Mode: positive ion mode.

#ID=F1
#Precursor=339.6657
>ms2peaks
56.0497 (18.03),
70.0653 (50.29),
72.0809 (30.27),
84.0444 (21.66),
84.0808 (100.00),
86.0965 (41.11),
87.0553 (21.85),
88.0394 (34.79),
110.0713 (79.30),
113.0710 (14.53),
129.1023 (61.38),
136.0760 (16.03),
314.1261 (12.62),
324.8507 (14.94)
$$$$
Small ions: 136.0760 C8H10NO+, 113.0710 C5H9N2O+, 88.0394 C3H6NO2+, 87.0553 C3H7N2O+, 86.0965 C5H12N+, 84.0808 C5H10N+, 84.0444 C4H6NO+, 72.0809 C4H10N+, 70.0653 C4H8N+, 56.0497 C3H6N+. No formula scored well. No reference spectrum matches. Eluted at 1.1 min.

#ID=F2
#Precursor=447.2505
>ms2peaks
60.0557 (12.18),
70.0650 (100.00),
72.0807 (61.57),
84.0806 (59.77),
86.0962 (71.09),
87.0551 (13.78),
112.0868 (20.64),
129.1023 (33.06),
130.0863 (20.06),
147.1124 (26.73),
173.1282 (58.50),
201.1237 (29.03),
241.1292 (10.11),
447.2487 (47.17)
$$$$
Small ions: 147.1124 C6H15N2O2+, 129.1023 C6H13N2O+, 87.0551 C3H7N2O+, 86.0962 C5H12N+, 84.0806 C5H10N+, 72.0807 C4H10N+, 70.0650 C4H8N+. No formula scored well. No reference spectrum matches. Eluted at 2.8 min.

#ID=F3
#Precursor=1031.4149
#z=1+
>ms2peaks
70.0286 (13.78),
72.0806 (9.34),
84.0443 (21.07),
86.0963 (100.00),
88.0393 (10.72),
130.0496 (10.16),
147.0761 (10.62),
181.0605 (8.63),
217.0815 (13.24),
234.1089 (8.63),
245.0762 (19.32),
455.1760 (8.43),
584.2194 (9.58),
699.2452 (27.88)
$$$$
Small ions: 147.0761 C5H11N2O3+, 130.0496 C5H8NO3+, 88.0393 C3H6NO2+, 86.0963 C5H12N+, 84.0443 C4H6NO+, 72.0806 C4H10N+, 70.0286 C3H4NO+. No formula scored well. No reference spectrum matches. Eluted at 3.7 min.

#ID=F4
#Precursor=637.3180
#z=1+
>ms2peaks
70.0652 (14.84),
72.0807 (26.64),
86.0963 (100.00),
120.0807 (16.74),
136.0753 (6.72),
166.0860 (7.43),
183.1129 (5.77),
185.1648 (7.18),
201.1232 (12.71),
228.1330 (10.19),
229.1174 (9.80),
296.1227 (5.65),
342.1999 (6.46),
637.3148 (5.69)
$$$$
Small ions: 120.0807 C8H10N+, 86.0963 C5H12N+, 72.0807 C4H10N+, 70.0652 C4H8N+. Formula candidates: C28H49N2O14+ 0.11. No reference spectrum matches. Eluted at 4.0 min.

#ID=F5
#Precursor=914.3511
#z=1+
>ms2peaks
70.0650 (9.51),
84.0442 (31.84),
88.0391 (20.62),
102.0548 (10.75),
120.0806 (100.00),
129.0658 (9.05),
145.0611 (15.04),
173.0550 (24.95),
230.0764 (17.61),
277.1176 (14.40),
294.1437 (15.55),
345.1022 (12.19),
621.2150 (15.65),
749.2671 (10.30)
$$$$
Small ions: 173.0550 C6H9N2O4+, 120.0806 C8H10N+, 102.0548 C4H8NO2+, 88.0391 C3H6NO2+, 84.0442 C4H6NO+, 70.0650 C4H8N+. No formula scored well. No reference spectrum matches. Eluted at 4.1 min.

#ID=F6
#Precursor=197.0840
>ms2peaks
70.0649 (1.60),
91.0539 (3.02) <C7H7+>,
118.0648 (3.94) <C8H8N+ (C2H6ClN lost)>,
119.0728 (13.46) <C8H9N+•>,
145.0886 (0.94),
154.0415 (40.72) <C8H9ClN+ (C2H5N lost)>,
166.0414 (0.81),
195.0686 (3.04),
197.0836 (100.00) <C10H14ClN2+ (precursor)>
$$$$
[M+H]+ of C10H13ClN2, probably 1-(3-Chlorophenyl)piperazine, Clc1cccc(N2CCNCC2)c1. Class: Diazinanes. Estimated probability 0.80. Eluted at 4.1 min.
Chance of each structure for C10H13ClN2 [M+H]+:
0.80 1-(3-Chlorophenyl)piperazine, Clc1cccc(N2CCNCC2)c1
0.20 not listed

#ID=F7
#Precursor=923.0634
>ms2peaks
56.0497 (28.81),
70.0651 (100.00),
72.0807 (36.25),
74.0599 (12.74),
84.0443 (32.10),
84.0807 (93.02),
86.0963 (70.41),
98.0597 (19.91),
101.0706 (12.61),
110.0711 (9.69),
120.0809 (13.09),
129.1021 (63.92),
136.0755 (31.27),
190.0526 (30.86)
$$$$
Small ions: 120.0809 C8H10N+, 101.0706 C4H9N2O+, 86.0963 C5H12N+, 84.0807 C5H10N+, 84.0443 C4H6NO+, 74.0599 C3H8NO+, 72.0807 C4H10N+, 70.0651 C4H8N+, 56.0497 C3H6N+. No formula scored well. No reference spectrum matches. Eluted at 4.3 min.

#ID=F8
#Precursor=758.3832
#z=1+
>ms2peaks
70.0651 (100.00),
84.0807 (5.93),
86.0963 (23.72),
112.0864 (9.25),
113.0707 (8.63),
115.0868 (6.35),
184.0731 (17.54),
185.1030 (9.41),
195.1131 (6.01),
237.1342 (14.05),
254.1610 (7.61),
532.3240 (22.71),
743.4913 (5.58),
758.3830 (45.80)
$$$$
Small ions: 115.0868 C5H11N2O+, 113.0707 C5H9N2O+, 112.0864 C5H10N3+, 86.0963 C5H12N+, 84.0807 C5H10N+, 70.0651 C4H8N+. No formula scored well. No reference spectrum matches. Eluted at 4.3 min.

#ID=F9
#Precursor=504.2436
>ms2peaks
70.0652 (8.09) <C4H8N+>,
72.0807 (10.49) <C4H10N+>,
84.0442 (21.37) <C4H6NO+>,
84.9407 (2.86),
86.0962 (34.06) <C5H12N+>,
113.0706 (3.51),
120.0806 (100.00) <C8H10N+>,
132.1018 (7.26) <C6H14NO2+>,
194.2476 (3.15),
279.1700 (8.34) <C15H23N2O3+>,
373.1499 (4.62) <C18H21N4O5+>
$$$$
Likely formula C24H33N5O7 ([M+H]+, ion C24H34N5O7+). Class: Polypeptides. Estimated probability 0.85. Eluted at 4.6 min.

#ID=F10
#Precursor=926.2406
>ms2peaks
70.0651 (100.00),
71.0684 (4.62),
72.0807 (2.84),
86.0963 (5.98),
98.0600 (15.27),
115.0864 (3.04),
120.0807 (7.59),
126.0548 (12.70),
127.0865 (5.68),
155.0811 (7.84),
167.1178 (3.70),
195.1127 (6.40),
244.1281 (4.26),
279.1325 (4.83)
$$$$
Small ions: 120.0807 C8H10N+, 86.0963 C5H12N+, 70.0651 C4H8N+. No formula scored well. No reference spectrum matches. Eluted at 4.8 min.

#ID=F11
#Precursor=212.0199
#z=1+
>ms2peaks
60.0862 (4.92),
89.0596 (6.74),
91.0541 (13.23) <C7H7+>,
133.0851 (5.78),
165.9777 (21.11) <C7H4NS2+ (C2H6O lost)>,
167.9931 (100.00) <C7H6NS2+ (C2H4O lost)>,
194.0091 (46.88) <C9H8NS2+ (H2O lost)>,
212.0195 (83.98) <C9H10NOS2+ (precursor)>
$$$$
[M+H]+ of C9H9NOS2, probably 2-(1,3-benzothiazol-2-ylsulfanyl)ethanol, OCCSc1nc2ccccc2s1. Estimated probability 0.78. Eluted at 5.4 min.
Chance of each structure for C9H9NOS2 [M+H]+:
0.78 2-(1,3-benzothiazol-2-ylsulfanyl)ethanol, OCCSc1nc2ccccc2s1
0.22 not listed

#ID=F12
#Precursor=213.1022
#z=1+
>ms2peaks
88.0755 (13.00),
88.8847 (4.15),
94.0650 (100.00) <C6H8N+>,
133.0826 (5.82),
194.9411 (5.93),
196.0055 (4.73),
213.1016 (34.89) <C13H13N2O+ (precursor)>
$$$$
Tentatively 1,3-Diphenylurea, O=C(Nc1ccccc1)Nc1ccccc1 (C13H12N2O, [M+H]+). Estimated probability 0.62. Eluted at 5.8 min.
Chance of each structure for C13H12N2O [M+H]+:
0.62 1,3-Diphenylurea, O=C(Nc1ccccc1)Nc1ccccc1
0.38 not listed

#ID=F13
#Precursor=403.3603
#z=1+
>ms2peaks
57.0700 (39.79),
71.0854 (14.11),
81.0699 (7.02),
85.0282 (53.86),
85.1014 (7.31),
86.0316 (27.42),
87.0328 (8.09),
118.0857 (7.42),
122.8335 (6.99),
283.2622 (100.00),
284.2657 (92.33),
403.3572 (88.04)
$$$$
Tentative composition C23H48NO4+. The selected precursor is its M+1 isotope peak. Estimated probability 0.86. Eluted at 7.1 min.

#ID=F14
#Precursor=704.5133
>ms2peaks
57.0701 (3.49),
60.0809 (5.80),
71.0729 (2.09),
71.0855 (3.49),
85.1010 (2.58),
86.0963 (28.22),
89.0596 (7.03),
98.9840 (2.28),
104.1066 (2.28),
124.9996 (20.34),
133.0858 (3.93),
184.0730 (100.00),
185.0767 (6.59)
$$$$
Small ions: 89.0596 C4H9O2+, 86.0963 C5H12N+, 60.0809 C3H10N+. No formula scored well. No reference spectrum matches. Eluted at 7.4 min.

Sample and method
Organism: Homo sapiens
MS platform: Q Exactive
Sample: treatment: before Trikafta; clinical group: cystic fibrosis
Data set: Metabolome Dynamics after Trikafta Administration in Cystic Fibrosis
Tags: Cystic fibrosis, TRIKAFTA
